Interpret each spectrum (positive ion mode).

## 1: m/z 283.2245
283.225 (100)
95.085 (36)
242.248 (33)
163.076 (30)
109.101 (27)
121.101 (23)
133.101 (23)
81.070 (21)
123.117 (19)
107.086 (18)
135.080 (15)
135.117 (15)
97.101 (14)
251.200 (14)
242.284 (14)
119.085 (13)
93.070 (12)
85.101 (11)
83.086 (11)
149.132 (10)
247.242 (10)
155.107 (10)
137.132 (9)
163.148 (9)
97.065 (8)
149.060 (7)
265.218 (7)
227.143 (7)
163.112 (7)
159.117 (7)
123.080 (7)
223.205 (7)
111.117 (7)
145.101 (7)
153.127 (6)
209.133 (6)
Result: Tentatively 2-(2-undecoxyethoxy)ethanol, CCCCCCCCCCCOCCOCCO or a related isomer (C15H32O3, [M+Na]+). Another ion of the same compound would help confirm this. (p = 0.66). RT 10.8 min.
Fragment ions: 81.070 = C6H9+ | 83.086 = C6H11+ | 85.101 = C6H13+ | 93.070 = C7H9+ | 95.085 = C7H11+ | 97.065 = C6H9O+ | 97.101 = C7H13+ | 107.086 = C8H11+ | 109.101 = C8H13+ | 111.117 = C8H15+ | 121.101 = C9H13+ | 123.117 = C9H15+ | 135.117 = C10H15+ | 137.132 = C10H17+ | 149.132 = C11H17+ | 153.127 = C10H17O+ | 163.148 = C12H19+ | 223.205 = C15H27O+ | 283.225 = C15H32NaO3+ precursor

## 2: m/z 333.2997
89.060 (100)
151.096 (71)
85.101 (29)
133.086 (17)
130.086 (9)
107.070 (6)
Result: Tentatively 2-[2-(2-tridecoxyethoxy)ethoxy]ethanol, CCCCCCCCCCCCCOCCOCCOCCO or a related isomer (C19H40O4, [M+H]+). Class: Organooxygen compounds. (p = 0.62). RT 11.0 min.
Fragment ions: 85.101 = C6H13+ | 107.070 = C4H11O3+ | 151.096 = C6H15O4+
Possible structures for C19H40O4 [M+H]+ (probability): 2-[2-(2-tridecoxyethoxy)ethoxy]ethanol, CCCCCCCCCCCCCOCCOCCOCCO 0.62 | 2-[2-[2-(11-methyldodecoxy)ethoxy]ethoxy]ethanol, CC(C)CCCCCCCCCCOCCOCCOCCO 0.04 | not listed 0.34

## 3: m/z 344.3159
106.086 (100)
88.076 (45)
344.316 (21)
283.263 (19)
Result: [M+H]+ of C20H41NO3; probably N,N-bis(2-hydroxyethyl)hexadecanamide, CCCCCCCCCCCCCCCC(=O)N(CCO)CCO or a near isomer. Class: Fatty Acyls. (p = 0.78). RT 10.9 min.
Fragment ions: 88.076 = C4H10NO+ | 106.086 = C4H12NO2+ | 283.263 = C18H35O2+ | 344.316 = C20H42NO3+ precursor
Possible structures for C20H41NO3 [M+H]+ (probability): N,N-bis(2-hydroxyethyl)hexadecanamide, CCCCCCCCCCCCCCCC(=O)N(CCO)CCO 0.78 | not listed 0.22

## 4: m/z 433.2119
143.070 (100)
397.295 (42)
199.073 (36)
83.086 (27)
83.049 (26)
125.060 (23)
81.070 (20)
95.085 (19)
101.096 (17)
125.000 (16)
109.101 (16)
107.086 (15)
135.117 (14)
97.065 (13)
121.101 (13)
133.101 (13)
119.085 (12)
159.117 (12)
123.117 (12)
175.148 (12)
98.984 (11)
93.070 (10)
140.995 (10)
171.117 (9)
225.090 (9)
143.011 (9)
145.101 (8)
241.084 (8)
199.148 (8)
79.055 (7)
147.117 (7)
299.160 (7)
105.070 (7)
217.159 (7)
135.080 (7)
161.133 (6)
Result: By mass alone: 171.117 C13H15+, 161.133 C12H17+, 159.117 C12H15+, 147.117 C11H15+, 145.101 C11H13+, 143.070 C7H11O3+, 135.117 C10H15+, 135.080 C9H11O+, 133.101 C10H13+, 125.060 C7H9O2+, 123.117 C9H15+, 121.101 C9H13+, 119.085 C9H11+, 109.101 C8H13+, 107.086 C8H11+, 105.070 C8H9+, 101.096 C6H13O+, 97.065 C6H9O+, 95.085 C7H11+, 93.070 C7H9+, 83.086 C6H11+, 83.049 C5H7O+, 81.070 C6H9+, 79.055 C6H7+. RT 10.8 min.

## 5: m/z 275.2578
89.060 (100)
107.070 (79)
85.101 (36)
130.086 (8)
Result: [M+H]+ of C16H34O3; probably 2-(2-dodecoxyethoxy)ethanol, CCCCCCCCCCCCOCCOCCO or a near isomer. Class: Organooxygen compounds. (p = 0.76). RT 10.9 min.
Fragment ions: 85.101 = C6H13+ | 107.070 = C4H11O3+
Possible structures for C16H34O3 [M+H]+ (probability): 2-(2-dodecoxyethoxy)ethanol, CCCCCCCCCCCCOCCOCCO 0.76 | not listed 0.24

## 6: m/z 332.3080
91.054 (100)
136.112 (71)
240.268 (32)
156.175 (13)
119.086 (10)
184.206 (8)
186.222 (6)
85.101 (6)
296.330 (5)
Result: By mass alone: 156.175 C10H22N+, 119.086 C9H11+, 91.054 C7H7+, 85.101 C6H13+. Commonly read as 91.054 (benzyl or tropylium), though other structures fit. RT 10.7 min.

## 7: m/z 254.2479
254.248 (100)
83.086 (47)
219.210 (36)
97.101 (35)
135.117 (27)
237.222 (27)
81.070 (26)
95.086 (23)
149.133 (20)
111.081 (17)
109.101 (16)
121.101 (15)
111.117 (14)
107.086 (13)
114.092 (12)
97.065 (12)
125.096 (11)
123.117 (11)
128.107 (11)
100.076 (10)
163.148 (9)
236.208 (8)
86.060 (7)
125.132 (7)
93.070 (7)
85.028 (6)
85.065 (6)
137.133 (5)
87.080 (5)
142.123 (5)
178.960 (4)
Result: Ion C16H32NO+, likely [M+H]+ of C16H31NO; structure open. Class: Fatty Acyls. (p = 0.72). RT 10.8 min.
Fragment ions: 81.070 = C6H9+ | 83.086 = C6H11+ | 85.065 = C5H9O+ | 86.060 = C4H8NO+ | 87.080 = C5H11O+ | 93.070 = C7H9+ | 95.086 = C7H11+ | 97.065 = C6H9O+ | 97.101 = C7H13+ | 100.076 = C5H10NO+ | 107.086 = C8H11+ | 109.101 = C8H13+ | 111.081 = C7H11O+ | 111.117 = C8H15+ | 114.092 = C6H12NO+ | 121.101 = C9H13+ | 123.117 = C9H15+ | 125.096 = C8H13O+ | 125.132 = C9H17+ | 128.107 = C7H14NO+ | 135.117 = C10H15+ | 137.133 = C10H17+ | 142.123 = C8H16NO+ | 219.210 = C16H27+ | 237.222 = C16H29O+ | 254.248 = C16H32NO+ precursor

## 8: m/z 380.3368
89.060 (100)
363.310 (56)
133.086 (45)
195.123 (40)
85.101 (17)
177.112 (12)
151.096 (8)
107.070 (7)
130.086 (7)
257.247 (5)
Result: [M+NH4]+ of C20H42O5; probably 3,6,9,12-Tetraoxatetracosan-1-ol, CCCCCCCCCCCCOCCOCCOCCOCCO or a near isomer. Class: Organooxygen compounds. (p = 0.83). RT 10.9 min.
Fragment ions: 85.101 = C6H13+ | 107.070 = C4H11O3+ | 151.096 = C6H15O4+ | 195.123 = C8H19O5+ | 363.310 = C20H43O5+
Possible structures for C20H42O5 [M+NH4]+ (probability): 3,6,9,12-Tetraoxatetracosan-1-ol, CCCCCCCCCCCCOCCOCCOCCOCCO 0.83 | 2-[2-[2-[2-(3-methylundecoxy)ethoxy]ethoxy]ethoxy]ethanol, CCCCCCCCC(C)CCOCCOCCOCCOCCO 0.06 | not listed 0.11

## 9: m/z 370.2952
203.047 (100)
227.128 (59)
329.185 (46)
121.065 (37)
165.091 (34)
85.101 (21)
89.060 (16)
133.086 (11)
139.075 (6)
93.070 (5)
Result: Ion C21H40NO4+, likely [M+NH4]+ of C21H36O4; structure open. (p = 0.95). RT 10.7 min.
Fragment ions: 85.101 = C6H13+ | 93.070 = C7H9+ | 121.065 = C8H9O+ | 139.075 = C8H11O2+ | 165.091 = C10H13O2+ | 227.128 = C12H19O4+
Possible structures for C21H36O4 [M+NH4]+ (probability): CCCCCCC(C)(C)c1ccc(OCCOCCOCCO)cc1 0.19 | 2-[2-[2-(4-nonylphenoxy)ethoxy]ethoxy]ethanol, CCCCCCCCCc1ccc(OCCOCCOCCO)cc1 0.04 | not listed 0.77

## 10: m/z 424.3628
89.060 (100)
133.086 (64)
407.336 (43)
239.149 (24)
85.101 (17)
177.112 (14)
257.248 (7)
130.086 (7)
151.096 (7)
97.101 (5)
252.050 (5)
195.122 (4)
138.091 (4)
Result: [M+NH4]+ of C22H46O6; probably Laureth-5, CCCCCCCCCCCCOCCOCCOCCOCCOCCO or a near isomer. (p = 0.81). RT 10.9 min.
Fragment ions: 85.101 = C6H13+ | 97.101 = C7H13+ | 151.096 = C6H15O4+ | 195.122 = C8H19O5+ | 239.149 = C10H23O6+ | 407.336 = C22H47O6+
Possible structures for C22H46O6 [M+NH4]+ (probability): Laureth-5, CCCCCCCCCCCCOCCOCCOCCOCCOCCO 0.81 | not listed 0.19

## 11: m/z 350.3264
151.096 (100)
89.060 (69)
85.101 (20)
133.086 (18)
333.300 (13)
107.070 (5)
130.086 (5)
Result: Tentatively 2-[2-(2-tridecoxyethoxy)ethoxy]ethanol, CCCCCCCCCCCCCOCCOCCOCCO or a related isomer (C19H40O4, [M+NH4]+). Class: Organooxygen compounds. (p = 0.57). RT 11.0 min.
Fragment ions: 85.101 = C6H13+ | 107.070 = C4H11O3+ | 151.096 = C6H15O4+ | 333.300 = C19H41O4+
Possible structures for C19H40O4 [M+NH4]+ (probability): 2-[2-(2-tridecoxyethoxy)ethoxy]ethanol, CCCCCCCCCCCCCOCCOCCOCCO 0.57 | not listed 0.43

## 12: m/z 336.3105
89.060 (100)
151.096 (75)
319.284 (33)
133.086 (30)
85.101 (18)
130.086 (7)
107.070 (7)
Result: [M+NH4]+ of C18H38O4; probably Triethylene Glycol Monododecyl Ether, CCCCCCCCCCCCOCCOCCOCCO or a near isomer. (p = 0.72). RT 10.9 min.
Fragment ions: 85.101 = C6H13+ | 107.070 = C4H11O3+ | 151.096 = C6H15O4+ | 319.284 = C18H39O4+
Possible structures for C18H38O4 [M+NH4]+ (probability): Triethylene Glycol Monododecyl Ether, CCCCCCCCCCCCOCCOCCOCCO 0.72 | 2-[2-[2-(10-methylundecoxy)ethoxy]ethoxy]ethanol, CC(C)CCCCCCCCCOCCOCCOCCO 0.06 | 2-[2-[2-(3-methylundecoxy)ethoxy]ethoxy]ethanol, CCCCCCCCC(C)CCOCCOCCOCCO 0.05 | 2-[2-[2-(9-methylundecoxy)ethoxy]ethoxy]ethanol, CCC(C)CCCCCCCCOCCOCCOCCO 0.04 | 2-[2-[2-(5-methylundecoxy)ethoxy]ethoxy]ethanol, CCCCCCC(C)CCCCOCCOCCOCCO 0.03 | not listed 0.10

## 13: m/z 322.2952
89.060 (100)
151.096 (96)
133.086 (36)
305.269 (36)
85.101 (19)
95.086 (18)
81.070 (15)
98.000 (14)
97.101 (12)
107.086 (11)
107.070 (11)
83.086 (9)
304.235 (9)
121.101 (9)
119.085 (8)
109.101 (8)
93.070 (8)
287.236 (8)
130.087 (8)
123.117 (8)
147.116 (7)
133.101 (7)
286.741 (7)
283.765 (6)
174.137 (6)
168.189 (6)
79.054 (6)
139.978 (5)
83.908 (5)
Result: Tentatively 2-[2-(2-undecoxyethoxy)ethoxy]ethanol, CCCCCCCCCCCOCCOCCOCCO or a related isomer (C17H36O4, [M+NH4]+). Class: Organooxygen compounds. (p = 0.65). RT 10.7 min.
Fragment ions: 79.054 = C6H7+ | 81.070 = C6H9+ | 83.086 = C6H11+ | 85.101 = C6H13+ | 93.070 = C7H9+ | 95.086 = C7H11+ | 97.101 = C7H13+ | 107.070 = C4H11O3+ | 107.086 = C8H11+ | 109.101 = C8H13+ | 119.085 = C9H11+ | 121.101 = C9H13+ | 123.117 = C9H15+ | 133.101 = C10H13+ | 147.116 = C11H15+ | 151.096 = C6H15O4+ | 305.269 = C17H37O4+
Possible structures for C17H36O4 [M+NH4]+ (probability): 2-[2-(2-undecoxyethoxy)ethoxy]ethanol, CCCCCCCCCCCOCCOCCOCCO 0.65 | 2-[2-[2-(9-methyldecoxy)ethoxy]ethoxy]ethanol, CC(C)CCCCCCCCOCCOCCOCCO 0.07 | not listed 0.28

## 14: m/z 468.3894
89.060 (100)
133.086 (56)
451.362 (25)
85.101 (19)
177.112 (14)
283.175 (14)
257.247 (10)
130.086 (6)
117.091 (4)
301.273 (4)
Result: Ion C24H54NO7+, likely [M+NH4]+ of C24H50O7; structure open. Class: Organooxygen compounds. (p = 0.81). RT 10.9 min.
Fragment ions: 85.101 = C6H13+ | 117.091 = C6H13O2+ | 257.247 = C16H33O2+ | 283.175 = C12H27O7+ | 451.362 = C24H51O7+
Possible structures for C24H50O7 [M+NH4]+ (probability): Hexaethylene glycol monododecyl ether, CCCCCCCCCCCCOCCOCCOCCOCCOCCOCCO 0.38 | CCCCCCCCCCC(C)OCCOCCOCCOCCOCCOCCO (in silico) 0.05 | not listed 0.57

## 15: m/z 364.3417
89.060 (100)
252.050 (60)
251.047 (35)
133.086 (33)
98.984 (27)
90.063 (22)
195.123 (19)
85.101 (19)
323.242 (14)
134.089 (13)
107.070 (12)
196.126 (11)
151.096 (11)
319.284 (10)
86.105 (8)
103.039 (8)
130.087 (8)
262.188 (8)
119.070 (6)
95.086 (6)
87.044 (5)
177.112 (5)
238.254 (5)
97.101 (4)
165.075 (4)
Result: Ion C20H46NO4+, likely [M+NH4]+ of C20H42O4; structure open. RT 10.9 min.

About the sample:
Source given for the study: environmental samples
MS platform: Q Exactive
Preparation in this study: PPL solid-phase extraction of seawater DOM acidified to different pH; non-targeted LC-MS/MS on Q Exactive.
Material: seawater dissolved organic matter
Setting: coastal pier, seawater
Treatment: sample pH 5 before extraction
Extract: PPL solid-phase extraction at pH 5
Project: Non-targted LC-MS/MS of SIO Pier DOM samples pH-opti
